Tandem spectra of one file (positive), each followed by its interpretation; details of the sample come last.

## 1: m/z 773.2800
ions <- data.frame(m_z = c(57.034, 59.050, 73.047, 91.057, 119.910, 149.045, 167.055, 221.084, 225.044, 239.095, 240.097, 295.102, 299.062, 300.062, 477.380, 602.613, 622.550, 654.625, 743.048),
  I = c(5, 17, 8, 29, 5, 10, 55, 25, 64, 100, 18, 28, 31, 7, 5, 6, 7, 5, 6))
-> Likely siloxane background ion. Eluted at 401 s.

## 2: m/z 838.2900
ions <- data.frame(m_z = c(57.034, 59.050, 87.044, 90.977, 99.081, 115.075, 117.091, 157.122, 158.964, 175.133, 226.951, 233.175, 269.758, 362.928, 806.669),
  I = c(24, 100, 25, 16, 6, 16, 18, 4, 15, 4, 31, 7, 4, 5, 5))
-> Fragments with one fitting formula: 117.091 C6H13O2+, 99.081 C6H11O+, 87.044 C4H7O2+, 59.050 C3H7O+, 57.034 C3H5O+. Eluted at 429 s.

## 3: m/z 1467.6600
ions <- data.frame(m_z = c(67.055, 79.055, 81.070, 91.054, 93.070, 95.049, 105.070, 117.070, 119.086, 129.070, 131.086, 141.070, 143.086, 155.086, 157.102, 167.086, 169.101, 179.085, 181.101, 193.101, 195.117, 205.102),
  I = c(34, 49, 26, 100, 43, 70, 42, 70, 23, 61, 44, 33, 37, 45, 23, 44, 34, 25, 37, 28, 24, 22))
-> Fragments with one fitting formula: 169.101 C13H13+, 157.102 C12H13+, 155.086 C12H11+, 143.086 C11H11+, 141.070 C11H9+, 131.086 C10H11+, 129.070 C10H9+, 119.086 C9H11+, 117.070 C9H9+, 105.070 C8H9+, 95.049 C6H7O+, 93.070 C7H9+, 91.054 C7H7+, 81.070 C6H9+, 79.055 C6H7+, 67.055 C5H7+. Eluted at 292 s.

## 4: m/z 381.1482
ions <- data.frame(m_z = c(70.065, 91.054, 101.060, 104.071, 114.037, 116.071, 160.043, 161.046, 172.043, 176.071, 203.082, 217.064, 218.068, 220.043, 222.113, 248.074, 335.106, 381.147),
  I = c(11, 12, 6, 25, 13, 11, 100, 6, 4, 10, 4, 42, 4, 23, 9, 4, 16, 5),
  label = c("C4H8N+", "C7H7+", "C5H9O2+", "C4H10NO2+", "C5H8NS+", "C5H10NO2+", "C6H10NO2S+", NA, "C7H10NO2S+", "C10H10NO2+", "C11H11N2O2+", NA, NA, "C11H10NO2S+", "C12H16NO3+", "C13H14NO2S+", "C16H19N2O4S+ (loss of C2H6O)", "C18H25N2O5S+ (precursor)"))
-> Tentatively CCOC(=O)C(NC(=O)Cc1ccccc1)C1NC(C(=O)O)C(C)(C)S1 (C18H24N2O5S, [M+H]+). Eluted at 175 s.
Structure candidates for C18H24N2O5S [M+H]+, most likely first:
- CCOC(=O)C(NC(=O)Cc1ccccc1)C1NC(C(=O)O)C(C)(C)S1 (0.65)
- something else (0.35)

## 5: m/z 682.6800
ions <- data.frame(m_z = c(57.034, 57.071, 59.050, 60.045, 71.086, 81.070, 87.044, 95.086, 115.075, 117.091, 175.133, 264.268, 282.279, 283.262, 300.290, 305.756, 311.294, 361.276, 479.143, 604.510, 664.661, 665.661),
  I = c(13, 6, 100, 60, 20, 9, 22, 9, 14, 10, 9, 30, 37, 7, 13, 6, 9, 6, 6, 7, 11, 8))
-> Fragments with one fitting formula: 117.091 C6H13O2+, 95.086 C7H11+, 87.044 C4H7O2+, 81.070 C6H9+, 71.086 C5H11+, 60.045 C2H6NO+, 59.050 C3H7O+, 57.071 C4H9+, 57.034 C3H5O+. Eluted at 374 s.

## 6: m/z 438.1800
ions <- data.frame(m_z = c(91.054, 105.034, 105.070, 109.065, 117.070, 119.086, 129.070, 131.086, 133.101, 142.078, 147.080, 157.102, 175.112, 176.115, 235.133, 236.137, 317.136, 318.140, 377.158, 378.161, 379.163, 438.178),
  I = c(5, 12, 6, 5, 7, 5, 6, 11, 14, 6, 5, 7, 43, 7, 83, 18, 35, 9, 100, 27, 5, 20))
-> Ion C20H30NaO9+, likely [M+Na]+ of C20H30O9; structure open. The selected precursor is its M+1 isotope peak. Eluted at 185 s.

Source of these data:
Species: Homo sapiens
MS platform: Q Exactive
Sample metadata: extract: ethanol-water (9:1); material: feces; method: C18 reverse phase, positive ESI, Q Exactive; time: day 1
Tags: SEED, untargeted metabolomics, fecal
